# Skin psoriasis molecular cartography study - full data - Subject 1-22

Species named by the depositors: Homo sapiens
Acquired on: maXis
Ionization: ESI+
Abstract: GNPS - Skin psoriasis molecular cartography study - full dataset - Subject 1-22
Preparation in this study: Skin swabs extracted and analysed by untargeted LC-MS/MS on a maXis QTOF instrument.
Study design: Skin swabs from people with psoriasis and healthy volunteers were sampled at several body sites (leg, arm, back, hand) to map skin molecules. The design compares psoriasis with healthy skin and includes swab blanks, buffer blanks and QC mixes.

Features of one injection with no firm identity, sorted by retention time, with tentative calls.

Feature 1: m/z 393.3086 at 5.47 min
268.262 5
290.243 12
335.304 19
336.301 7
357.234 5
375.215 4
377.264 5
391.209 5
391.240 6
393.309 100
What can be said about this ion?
Best ion formula, uncertain: C21H42N2NaO3+. A better scan would help confirm this.

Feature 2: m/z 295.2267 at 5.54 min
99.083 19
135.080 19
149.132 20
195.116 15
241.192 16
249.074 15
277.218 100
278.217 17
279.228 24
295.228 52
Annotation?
The ion is C18H31O3+.

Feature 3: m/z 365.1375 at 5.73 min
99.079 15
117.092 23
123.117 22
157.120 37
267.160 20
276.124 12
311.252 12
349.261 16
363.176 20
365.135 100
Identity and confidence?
Neutral losses: H3PO4 to 267.160. Low-mass fragments fit 123.117 C9H15+, 117.092 C6H13O2+.

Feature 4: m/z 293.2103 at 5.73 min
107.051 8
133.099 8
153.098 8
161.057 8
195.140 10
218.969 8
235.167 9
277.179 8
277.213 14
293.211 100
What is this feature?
Best ion formula, uncertain: C18H29O3+.

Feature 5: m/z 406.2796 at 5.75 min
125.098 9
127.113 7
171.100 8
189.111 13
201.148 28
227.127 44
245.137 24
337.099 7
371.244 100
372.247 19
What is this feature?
Best ion formula, uncertain: C20H40NO7+. This ion alone may not settle the call.
Peak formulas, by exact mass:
  171.100: C9H15O3+
  189.111: C9H17O4+
  201.148: C11H21O3+
  245.137: C12H21O5+
  371.244: C20H35O6+ loss of H2O + NH3

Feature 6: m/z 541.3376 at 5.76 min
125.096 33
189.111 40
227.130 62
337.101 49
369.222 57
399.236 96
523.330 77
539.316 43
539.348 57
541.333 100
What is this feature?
Neutral losses: H2O to 523.330. Formula candidates: C30H45N4O5+ 0.13.

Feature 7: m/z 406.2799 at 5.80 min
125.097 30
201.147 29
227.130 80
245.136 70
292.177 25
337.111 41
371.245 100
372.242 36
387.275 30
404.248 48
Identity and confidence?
The ion is C20H40NO7+. A better scan would help confirm this. Some main peaks are unassigned, so the spectrum may be mixed.

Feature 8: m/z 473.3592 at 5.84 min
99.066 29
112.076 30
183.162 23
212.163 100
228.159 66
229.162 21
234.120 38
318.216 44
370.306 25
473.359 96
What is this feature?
Low-mass fragments fit 112.076 C6H10NO+, 99.066 C3H7N4+. Formula candidates: C25H49N2O6+ 0.11.

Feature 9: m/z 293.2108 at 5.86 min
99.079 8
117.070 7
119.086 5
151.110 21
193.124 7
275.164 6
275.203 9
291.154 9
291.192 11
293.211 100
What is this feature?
Best ion formula, uncertain: C18H29O3+. A better scan would help confirm this.

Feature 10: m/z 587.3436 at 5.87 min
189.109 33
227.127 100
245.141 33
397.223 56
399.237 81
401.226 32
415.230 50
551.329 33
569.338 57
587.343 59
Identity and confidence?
Best ion formula, uncertain: C30H51O11+. A better scan would help confirm this.

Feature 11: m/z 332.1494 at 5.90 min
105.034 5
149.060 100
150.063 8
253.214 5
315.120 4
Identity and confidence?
The ion is C18H22NO5+. A better scan would help confirm this.
Peak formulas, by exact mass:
  105.034: C7H5O+
  149.060: C9H9O2+

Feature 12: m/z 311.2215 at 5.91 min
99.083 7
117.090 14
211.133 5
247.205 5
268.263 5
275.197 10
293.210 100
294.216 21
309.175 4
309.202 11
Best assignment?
Likely formula C18H30O4 ([M+H]+, ion C18H31O4+).
Peak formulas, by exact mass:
  211.133: C12H19O3+
  247.205: C17H27O+ loss of CH2O2 + H2O
  293.210: C18H29O3+ loss of H2O

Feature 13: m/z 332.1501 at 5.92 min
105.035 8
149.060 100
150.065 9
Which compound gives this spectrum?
Likely Diethylene glycol dibenzoate, O=C(OCCOCCOC(=O)c1ccccc1)c1ccccc1 or a close isomer (C18H18O5, [M+NH4]+). Likely class: Benzene and substituted derivatives.
Candidates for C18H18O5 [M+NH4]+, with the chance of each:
  Diethylene glycol dibenzoate, O=C(OCCOCCOC(=O)c1ccccc1)c1ccccc1, p=0.47
  other, p=0.53
Peak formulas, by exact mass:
  105.035: C7H5O+
  149.060: C9H9O2+

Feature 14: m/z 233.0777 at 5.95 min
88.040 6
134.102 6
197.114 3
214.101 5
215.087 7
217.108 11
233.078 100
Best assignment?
Best ion formula, uncertain: C11H14NaO4+. A better scan would help confirm this.

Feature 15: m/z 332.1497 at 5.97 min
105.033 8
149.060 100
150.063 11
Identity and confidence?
The ion is C18H22NO5+. A better scan would help confirm this.
Peak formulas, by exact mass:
  105.033: C7H5O+
  149.060: C9H9O2+

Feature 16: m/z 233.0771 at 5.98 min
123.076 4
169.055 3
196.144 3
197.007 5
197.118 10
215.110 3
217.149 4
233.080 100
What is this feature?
Best ion formula, uncertain: C11H14NaO4+. A better scan would help confirm this.

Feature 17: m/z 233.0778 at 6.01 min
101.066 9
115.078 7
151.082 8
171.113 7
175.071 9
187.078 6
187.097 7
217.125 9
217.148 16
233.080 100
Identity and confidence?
Best ion formula, uncertain: C11H14NaO4+. A better scan would help confirm this.

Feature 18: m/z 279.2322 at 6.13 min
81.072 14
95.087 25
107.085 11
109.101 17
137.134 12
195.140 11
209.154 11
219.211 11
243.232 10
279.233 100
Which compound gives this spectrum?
Probably FA 18:3, C18H30O2, as [M+H]+.

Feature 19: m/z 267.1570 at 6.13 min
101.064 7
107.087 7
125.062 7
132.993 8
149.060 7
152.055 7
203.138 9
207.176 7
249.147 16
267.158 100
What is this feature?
Best ion formula, uncertain: C15H23O4+. A better scan would help confirm this.

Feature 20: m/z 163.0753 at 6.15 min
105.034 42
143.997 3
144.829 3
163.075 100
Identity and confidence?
Likely formula C10H10O2 ([M+H]+, ion C10H11O2+).
Candidates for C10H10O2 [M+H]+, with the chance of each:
  Allyl benzoate, C=CCOC(=O)c1ccccc1, p=0.35
  Benzoylacetone, CC(=O)CC(=O)c1ccccc1, p=0.11
  1-(7-methoxycyclohepta-1,3,4,6-tetraen-1-yl)ethanone, COC1=CC=C=CC=C1C(C)=O, p=0.05
  other, p=0.49
Peak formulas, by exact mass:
  105.034: C7H5O+ loss of C3H6O
  163.075: C10H11O2+ (precursor)

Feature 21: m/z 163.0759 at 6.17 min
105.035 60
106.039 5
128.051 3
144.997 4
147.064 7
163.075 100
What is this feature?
Likely formula C10H10O2 ([M+H]+, ion C10H11O2+).
Candidates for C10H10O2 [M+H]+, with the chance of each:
  Allyl benzoate, C=CCOC(=O)c1ccccc1, p=0.35
  1-(7-methoxycyclohepta-1,3,4,6-tetraen-1-yl)ethanone, COC1=CC=C=CC=C1C(C)=O, p=0.08
  Benzoylacetone, CC(=O)CC(=O)c1ccccc1, p=0.08
  other, p=0.49
Peak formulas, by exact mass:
  105.035: C7H5O+ loss of C3H6O
  163.075: C10H11O2+ (precursor)

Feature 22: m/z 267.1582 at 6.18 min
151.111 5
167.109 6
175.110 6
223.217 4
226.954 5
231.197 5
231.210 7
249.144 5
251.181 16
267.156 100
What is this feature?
Not annotated.

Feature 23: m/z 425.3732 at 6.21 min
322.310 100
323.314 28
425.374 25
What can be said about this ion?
[M+H]+ of C25H48N2O3; a weak lead is CCCCCCCCC=CCCCCCCCC(=O)NCCC[N+](C)(C)CC(=O)[O-] or something close to it.
Candidates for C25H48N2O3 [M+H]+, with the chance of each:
  CCCCCCCCC=CCCCCCCCC(=O)NCCC[N+](C)(C)CC(=O)[O-], p=0.69
  other, p=0.31
Peak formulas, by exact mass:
  322.310: C21H40NO+
  425.374: C25H49N2O3+ (precursor)

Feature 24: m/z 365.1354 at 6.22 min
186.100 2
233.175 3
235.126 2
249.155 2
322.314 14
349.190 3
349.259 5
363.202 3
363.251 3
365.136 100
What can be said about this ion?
Best ion formula, uncertain: C20H22NaO5+. A better scan would help confirm this.

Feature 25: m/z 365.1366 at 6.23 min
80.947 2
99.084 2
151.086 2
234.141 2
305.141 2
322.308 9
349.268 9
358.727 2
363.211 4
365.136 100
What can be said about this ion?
Best ion formula, uncertain: C20H22NaO5+. A better scan would help confirm this.

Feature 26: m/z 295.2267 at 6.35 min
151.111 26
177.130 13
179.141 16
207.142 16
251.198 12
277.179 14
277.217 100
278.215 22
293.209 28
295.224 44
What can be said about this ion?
The ion is C18H31O3+.

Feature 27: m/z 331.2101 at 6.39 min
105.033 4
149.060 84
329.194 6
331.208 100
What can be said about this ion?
Unassigned.

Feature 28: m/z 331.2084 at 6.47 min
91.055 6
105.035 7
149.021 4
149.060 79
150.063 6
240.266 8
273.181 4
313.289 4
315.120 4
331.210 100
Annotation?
Low-mass fragments fit 91.055 C7H7+.

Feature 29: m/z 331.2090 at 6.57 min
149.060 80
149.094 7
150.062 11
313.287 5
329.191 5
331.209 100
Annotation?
No annotation.

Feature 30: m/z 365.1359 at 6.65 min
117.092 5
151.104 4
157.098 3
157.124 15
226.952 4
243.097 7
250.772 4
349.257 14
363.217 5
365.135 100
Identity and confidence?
Best ion formula, uncertain: C20H22NaO5+.

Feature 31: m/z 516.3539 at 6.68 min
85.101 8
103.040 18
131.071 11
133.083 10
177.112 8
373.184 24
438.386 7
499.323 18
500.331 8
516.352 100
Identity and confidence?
Low-mass fragments fit 85.101 C6H13+.

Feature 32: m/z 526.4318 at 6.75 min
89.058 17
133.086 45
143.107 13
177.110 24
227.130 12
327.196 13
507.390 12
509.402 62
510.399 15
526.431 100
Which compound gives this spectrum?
Best ion formula, uncertain: C27H60NO8+. Likely class: Organooxygen compounds. A better scan would help confirm this.
Peak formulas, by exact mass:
  143.107: C8H15O2+
  509.402: C27H57O8+ loss of NH3
  510.399: C26H56NO8+ loss of CH4
  526.431: C27H60NO8+ (precursor)

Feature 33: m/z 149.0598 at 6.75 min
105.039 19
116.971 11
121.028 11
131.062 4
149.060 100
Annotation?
The ion is C9H9O2+. A better scan would help confirm this.

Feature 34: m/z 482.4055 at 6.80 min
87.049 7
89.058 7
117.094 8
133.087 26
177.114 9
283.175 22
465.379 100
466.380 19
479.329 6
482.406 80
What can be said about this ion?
Likely formula C25H52O7 ([M+NH4]+, ion C25H56NO7+). Likely class: Organooxygen compounds.
Candidates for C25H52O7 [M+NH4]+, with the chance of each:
  CCCCCCCCCCCCCOCCOCCOCCOCCOCCOCCO, p=0.33
  CC(C)CCCCCCCCCCOCCOCCOCCOCCOCCOCCO, p=0.15
  other, p=0.52
Peak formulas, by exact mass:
  283.175: C12H27O7+
  465.379: C25H53O7+ loss of NH3
  482.406: C25H56NO7+ (precursor)
